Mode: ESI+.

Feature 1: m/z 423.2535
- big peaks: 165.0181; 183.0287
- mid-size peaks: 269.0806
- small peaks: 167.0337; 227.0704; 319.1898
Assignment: C27H35O4+; most likely C27H34O4 as [M+H]+. No structure assigned. (p = 0.71). Retention time: 737 s.
Peaks: m/z 165.0181 C8H5O4+; m/z 167.0337 C8H7O4+; m/z 227.0704 C14H11O3+; m/z 269.0806 C16H13O4+; m/z 319.1898 C19H27O4+
Candidates for C27H34O4 [M+H]+, with the chance of each: 0.11 CCC(C)C(CC=C(C)C)CCc1c(O)cc(O)c2c1OC(c1ccccc1)CC2=O (in silico); 0.89 not listed

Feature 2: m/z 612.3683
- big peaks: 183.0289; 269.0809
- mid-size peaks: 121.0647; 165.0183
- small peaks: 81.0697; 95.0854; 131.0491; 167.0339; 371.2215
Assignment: Candidate ion formulas, none certain: C39H50NO5+ (95% of fragment height); C32H55NO8P+ (98% of fragment height). Under C39H50NO5+: assigned ions: 371.2215 C23H31O4+, 269.0809 C16H13O4+, 183.0289 C8H7O5+, 167.0339 C8H7O4+, 165.0183 C8H5O4+, 131.0491 C9H7O+, 121.0647 C8H9O+, 95.0854 C7H11+, 81.0697 C6H9+. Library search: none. Retention time: 743 s.

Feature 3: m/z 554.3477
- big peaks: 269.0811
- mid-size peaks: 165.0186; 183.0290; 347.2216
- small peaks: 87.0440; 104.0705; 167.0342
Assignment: Candidate ion formulas, none certain: C33H48NO6+ (100% of fragment height). Under C33H48NO6+: fragment formulas: 347.2216 C21H31O4+, 269.0811 C16H13O4+, 183.0290 C8H7O5+, 167.0342 C8H7O4+, 165.0186 C8H5O4+, 104.0705 C4H10NO2+, 87.0440 C4H7O2+. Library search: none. Retention time: 748 s.

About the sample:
Organism or sample type: Piper
Instrument: Orbitrap ID-X
Preparation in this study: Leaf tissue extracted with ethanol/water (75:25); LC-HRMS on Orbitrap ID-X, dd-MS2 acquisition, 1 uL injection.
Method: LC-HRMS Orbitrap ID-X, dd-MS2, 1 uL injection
Material: leaf
Extract: ethanol/water 75:25
Title: Piper Plants LC-HRMS Screening
